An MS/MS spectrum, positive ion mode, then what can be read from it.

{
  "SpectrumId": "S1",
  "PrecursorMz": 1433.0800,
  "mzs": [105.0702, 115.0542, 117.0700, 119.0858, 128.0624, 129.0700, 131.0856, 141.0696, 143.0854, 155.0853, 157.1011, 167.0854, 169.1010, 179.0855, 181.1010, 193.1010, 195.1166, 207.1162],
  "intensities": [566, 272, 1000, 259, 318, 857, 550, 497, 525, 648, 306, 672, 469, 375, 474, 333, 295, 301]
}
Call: By mass alone: 169.1010 C13H13+, 157.1011 C12H13+, 155.0853 C12H11+, 143.0854 C11H11+, 141.0696 C11H9+, 131.0856 C10H11+, 129.0700 C10H9+, 119.0858 C9H11+, 117.0700 C9H9+, 115.0542 C9H7+, 105.0702 C8H9+. Formula: undetermined. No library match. Elutes at 7.7 min.

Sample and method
The study covers: Homo sapiens, Felis catus
Instrument: qExactive
Sample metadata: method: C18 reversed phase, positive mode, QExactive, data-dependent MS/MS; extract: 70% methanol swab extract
Project: Fermentation Festival Samples GNPS
